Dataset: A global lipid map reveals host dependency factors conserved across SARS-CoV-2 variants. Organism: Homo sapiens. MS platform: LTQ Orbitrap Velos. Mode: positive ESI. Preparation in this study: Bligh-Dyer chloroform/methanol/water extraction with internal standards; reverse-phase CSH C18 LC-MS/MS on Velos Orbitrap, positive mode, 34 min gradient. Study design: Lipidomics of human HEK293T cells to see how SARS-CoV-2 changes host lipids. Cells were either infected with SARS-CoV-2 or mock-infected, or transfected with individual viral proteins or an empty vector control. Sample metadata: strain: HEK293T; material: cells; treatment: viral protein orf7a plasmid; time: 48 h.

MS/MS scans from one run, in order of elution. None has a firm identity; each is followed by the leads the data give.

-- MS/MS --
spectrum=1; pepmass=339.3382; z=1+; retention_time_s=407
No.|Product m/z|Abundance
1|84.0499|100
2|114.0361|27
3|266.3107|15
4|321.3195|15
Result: Composition C21H43N2O+; not identified further. A better scan would help confirm this. Much of the strong signal is not assigned to this ion.

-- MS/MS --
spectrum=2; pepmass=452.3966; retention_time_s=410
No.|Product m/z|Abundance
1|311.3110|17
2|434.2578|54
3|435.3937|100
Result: Tentative composition C24H54NO6+. A better scan would help confirm this.

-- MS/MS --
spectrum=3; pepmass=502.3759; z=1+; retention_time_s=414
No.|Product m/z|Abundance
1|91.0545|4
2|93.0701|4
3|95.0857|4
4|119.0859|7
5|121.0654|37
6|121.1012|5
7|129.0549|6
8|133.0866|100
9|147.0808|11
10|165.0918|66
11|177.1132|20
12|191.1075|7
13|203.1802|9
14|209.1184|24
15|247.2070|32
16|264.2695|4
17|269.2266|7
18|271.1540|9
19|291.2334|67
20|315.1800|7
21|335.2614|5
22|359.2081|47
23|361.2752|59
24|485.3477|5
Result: Tentatively CCCCCCCCCc1ccc(OCCOCCOCCOCCOCCOCCO)cc1 or a related isomer (C27H48O7, [M+NH4]+).
Chance of each structure for C27H48O7 [M+NH4]+: CCCCCCCCCc1ccc(OCCOCCOCCOCCOCCOCCO)cc1 (21%) | CCCCCCC(C)(C)c1ccc(OCCOCCOCCOCCOCCOCCO)cc1 (9%) | other (70%)
Annotated peaks: m/z 485.3477 C27H49O7+ | m/z 359.2081 C18H31O7+ | m/z 269.2266 C20H29+ | m/z 264.2695 C18H34N+ | m/z 247.2070 C17H27O+ | m/z 209.1184 C12H17O3+ | m/z 203.1802 C15H23+ | m/z 191.1075 C12H15O2+ | m/z 165.0918 C10H13O2+ | m/z 147.0808 C10H11O+ | m/z 129.0549 C6H9O3+ | m/z 121.1012 C9H13+ | m/z 121.0654 C8H9O+ | m/z 119.0859 C9H11+ | m/z 95.0857 C7H11+ | m/z 93.0701 C7H9+ | m/z 91.0545 C7H7+

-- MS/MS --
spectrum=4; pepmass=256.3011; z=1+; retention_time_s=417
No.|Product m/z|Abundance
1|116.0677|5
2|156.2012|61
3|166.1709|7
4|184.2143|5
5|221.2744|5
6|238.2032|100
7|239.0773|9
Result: Tentative composition C17H38N+. Much of the strong signal is not assigned to this ion.

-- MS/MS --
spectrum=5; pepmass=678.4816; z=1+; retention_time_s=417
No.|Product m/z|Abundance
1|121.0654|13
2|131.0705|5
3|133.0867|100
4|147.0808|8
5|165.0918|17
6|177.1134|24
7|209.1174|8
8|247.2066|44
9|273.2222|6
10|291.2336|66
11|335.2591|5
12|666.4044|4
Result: Tentatively CCCCCCCCCc1ccc(OCCOCCOCCOCCOCCOCCOCCOCCOCCOCCO)cc1 or a related isomer (C35H64O11, [M+NH4]+). Class: Phenol ethers.
Chance of each structure for C35H64O11 [M+NH4]+: CCCCCCCCCc1ccc(OCCOCCOCCOCCOCCOCCOCCOCCOCCOCCO)cc1 (34%) | CC(C)CC(C)CC(C)c1ccc(OCCOCCOCCOCCOCCOCCOCCOCCOCCOCCO)cc1 (6%) | CCC(C)CCC(CC)c1ccc(OCCOCCOCCOCCOCCOCCOCCOCCOCCOCCO)cc1 (6%) | CCCCCCC(C)(C)c1ccc(OCCOCCOCCOCCOCCOCCOCCOCCOCCOCCO)cc1 (4%) | CC(C)CCCCCCc1ccc(OCCOCCOCCOCCOCCOCCOCCOCCOCCOCCO)cc1 (3%) | other (47%)
Annotated peaks: m/z 335.2591 C21H35O3+ | m/z 291.2336 C19H31O2+ | m/z 273.2222 C19H29O+ | m/z 247.2066 C17H27O+ | m/z 209.1174 C12H17O3+ | m/z 177.1134 C8H17O4+ | m/z 165.0918 C10H13O2+ | m/z 147.0808 C10H11O+ | m/z 133.0867 C6H13O3+ | m/z 131.0705 C6H11O3+ | m/z 121.0654 C8H9O+

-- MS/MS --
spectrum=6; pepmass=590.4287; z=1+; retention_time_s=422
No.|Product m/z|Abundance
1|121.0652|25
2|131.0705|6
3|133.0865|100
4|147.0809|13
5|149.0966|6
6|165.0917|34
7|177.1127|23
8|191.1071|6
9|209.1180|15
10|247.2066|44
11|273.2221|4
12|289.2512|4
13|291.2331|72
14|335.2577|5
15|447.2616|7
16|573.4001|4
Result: Tentatively CCCCCCCCCc1ccc(OCCOCCOCCOCCOCCOCCOCCOCCO)cc1 or a related isomer (C31H56O9, [M+NH4]+).
Chance of each structure for C31H56O9 [M+NH4]+: CCCCCCCCCc1ccc(OCCOCCOCCOCCOCCOCCOCCOCCO)cc1 (29%) | CCC(C)CCC(CC)c1ccc(OCCOCCOCCOCCOCCOCCOCCOCCO)cc1 (4%) | CCCCCCC(C)(C)c1ccc(OCCOCCOCCOCCOCCOCCOCCOCCO)cc1 (4%) | CCCCC(CCCC)c1ccc(OCCOCCOCCOCCOCCOCCOCCOCCO)cc1 (3%) | other (60%)
Annotated peaks: m/z 573.4001 C31H57O9+ | m/z 447.2616 C22H39O9+ | m/z 291.2331 C19H31O2+ | m/z 273.2221 C19H29O+ | m/z 247.2066 C17H27O+ | m/z 209.1180 C12H17O3+ | m/z 191.1071 C12H15O2+ | m/z 165.0917 C10H13O2+ | m/z 149.0966 C10H13O+ | m/z 147.0809 C10H11O+ | m/z 131.0705 C6H11O3+ | m/z 121.0652 C8H9O+

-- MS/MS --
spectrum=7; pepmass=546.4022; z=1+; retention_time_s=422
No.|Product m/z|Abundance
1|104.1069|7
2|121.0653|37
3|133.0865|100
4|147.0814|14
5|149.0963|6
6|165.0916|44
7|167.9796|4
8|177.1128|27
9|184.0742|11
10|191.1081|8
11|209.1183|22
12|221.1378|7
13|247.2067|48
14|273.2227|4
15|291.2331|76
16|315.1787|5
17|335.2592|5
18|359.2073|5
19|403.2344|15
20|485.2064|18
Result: Tentatively CCCCCCCCCc1ccc(OCCOCCOCCOCCOCCOCCOCCO)cc1 or a related isomer (C29H52O8, [M+NH4]+).
Chance of each structure for C29H52O8 [M+NH4]+: CCCCCCCCCc1ccc(OCCOCCOCCOCCOCCOCCOCCO)cc1 (21%) | CCCCCCC(C)(C)c1ccc(OCCOCCOCCOCCOCCOCCOCCO)cc1 (17%) | other (62%)
Annotated peaks: m/z 403.2344 C20H35O8+ | m/z 359.2073 C18H31O7+ | m/z 291.2331 C19H31O2+ | m/z 273.2227 C19H29O+ | m/z 247.2067 C17H27O+ | m/z 209.1183 C12H17O3+ | m/z 191.1081 C12H15O2+ | m/z 184.0742 C9H12O4+• | m/z 165.0916 C10H13O2+ | m/z 149.0963 C10H13O+ | m/z 147.0814 C10H11O+ | m/z 121.0653 C8H9O+

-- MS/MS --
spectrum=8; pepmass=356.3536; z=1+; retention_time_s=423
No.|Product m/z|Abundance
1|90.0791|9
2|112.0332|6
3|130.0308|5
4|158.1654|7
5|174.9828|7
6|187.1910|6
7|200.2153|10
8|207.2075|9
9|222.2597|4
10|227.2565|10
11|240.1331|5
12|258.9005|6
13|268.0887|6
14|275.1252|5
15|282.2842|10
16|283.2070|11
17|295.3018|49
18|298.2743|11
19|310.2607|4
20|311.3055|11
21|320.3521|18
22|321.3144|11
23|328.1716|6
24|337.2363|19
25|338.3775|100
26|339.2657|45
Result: Tentative composition C22H46NO2+. Much of the strong signal is not assigned to this ion.

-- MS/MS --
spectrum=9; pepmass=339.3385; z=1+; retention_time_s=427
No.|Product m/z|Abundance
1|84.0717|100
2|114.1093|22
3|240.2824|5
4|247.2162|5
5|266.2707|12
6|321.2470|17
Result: Tentative composition C21H43N2O+. A better scan would help confirm this. Much of the strong signal is not assigned to this ion.

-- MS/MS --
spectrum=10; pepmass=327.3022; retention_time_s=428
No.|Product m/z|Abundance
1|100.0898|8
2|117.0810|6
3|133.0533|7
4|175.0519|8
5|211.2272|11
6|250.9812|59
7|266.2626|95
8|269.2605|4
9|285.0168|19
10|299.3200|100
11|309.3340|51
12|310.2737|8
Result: Tentative composition C19H39N2O2+. A better scan would help confirm this. Much of the strong signal is not assigned to this ion.

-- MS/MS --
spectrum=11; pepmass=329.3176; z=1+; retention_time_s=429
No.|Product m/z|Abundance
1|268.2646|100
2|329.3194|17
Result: Composition C19H41N2O2+; not identified further. A better scan would help confirm this.
Chance of each structure for C19H40N2O2 [M+H]+: N,N-dimethyl-3-(tetradecanoylamino)propan-1-amine oxide, CCCCCCCCCCCCCC(=O)NCCC[N+](C)(C)[O-] (25%) | N-[2-(2-hydroxyethylamino)ethyl]pentadecanamide, CCCCCCCCCCCCCCC(=O)NCCNCCO (3%) | other (72%)
Annotated peaks: m/z 329.3194 C19H41N2O2+ (precursor) | m/z 268.2646 C17H34NO+

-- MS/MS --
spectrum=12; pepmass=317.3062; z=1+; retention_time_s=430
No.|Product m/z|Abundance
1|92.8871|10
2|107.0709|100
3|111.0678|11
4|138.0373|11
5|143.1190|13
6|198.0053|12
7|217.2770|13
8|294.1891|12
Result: Tentative composition C19H41O3+.
Chance of each structure for C19H40O3 [M+H]+: 2-methoxy-3-pentadecoxypropan-1-ol, CCCCCCCCCCCCCCCOCC(CO)OC (12%) | other (88%)
Annotated peaks: m/z 107.0709 C4H11O3+

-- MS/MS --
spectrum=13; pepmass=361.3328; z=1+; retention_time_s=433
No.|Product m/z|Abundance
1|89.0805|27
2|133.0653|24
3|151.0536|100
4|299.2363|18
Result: Composition C21H45O4+; not identified further. A better scan would help confirm this.

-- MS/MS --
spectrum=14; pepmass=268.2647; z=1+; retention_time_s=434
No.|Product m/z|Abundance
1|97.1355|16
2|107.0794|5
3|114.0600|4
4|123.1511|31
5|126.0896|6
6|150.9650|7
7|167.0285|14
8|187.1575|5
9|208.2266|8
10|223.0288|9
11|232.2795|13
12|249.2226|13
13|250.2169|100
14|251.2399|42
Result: Tentative composition C17H34NO+. A better scan would help confirm this. Much of the strong signal is not assigned to this ion.

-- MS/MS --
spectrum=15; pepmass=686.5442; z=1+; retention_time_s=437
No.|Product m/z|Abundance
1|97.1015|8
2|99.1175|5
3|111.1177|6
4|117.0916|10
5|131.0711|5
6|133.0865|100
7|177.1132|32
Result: Tentatively CCCCCCCCCCCCCCCOCCOCCOCCOCCOCCOCCOCCOCCOCCOCCO or a related isomer (C35H72O11, [M+NH4]+). Class: Organooxygen compounds.
Chance of each structure for C35H72O11 [M+NH4]+: CCCCCCCCCCCCCCCOCCOCCOCCOCCOCCOCCOCCOCCOCCOCCO (32%) | other (68%)
Annotated peaks: m/z 177.1132 C8H17O4+ | m/z 133.0865 C6H13O3+ | m/z 131.0711 C6H11O3+ | m/z 117.0916 C6H13O2+ | m/z 111.1177 C8H15+ | m/z 99.1175 C7H15+ | m/z 97.1015 C7H13+

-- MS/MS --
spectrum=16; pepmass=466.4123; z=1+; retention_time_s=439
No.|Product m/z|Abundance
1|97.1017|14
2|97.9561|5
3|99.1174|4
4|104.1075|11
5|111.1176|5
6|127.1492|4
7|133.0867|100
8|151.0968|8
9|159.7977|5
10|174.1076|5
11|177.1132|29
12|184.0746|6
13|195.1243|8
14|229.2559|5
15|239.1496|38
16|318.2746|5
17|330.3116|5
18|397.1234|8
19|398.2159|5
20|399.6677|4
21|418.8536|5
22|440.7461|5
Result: Tentatively CCCCCCCCCCCCCCCOCCOCCOCCOCCOCCO or a related isomer (C25H52O6, [M+NH4]+). Class: Organooxygen compounds.
Chance of each structure for C25H52O6 [M+NH4]+: CCCCCCCCCCCCCCCOCCOCCOCCOCCOCCO (52%) | other (48%)
Annotated peaks: m/z 239.1496 C10H23O6+ | m/z 195.1243 C8H19O5+ | m/z 151.0968 C6H15O4+ | m/z 127.1492 C9H19+ | m/z 111.1176 C8H15+ | m/z 99.1174 C7H15+ | m/z 97.1017 C7H13+
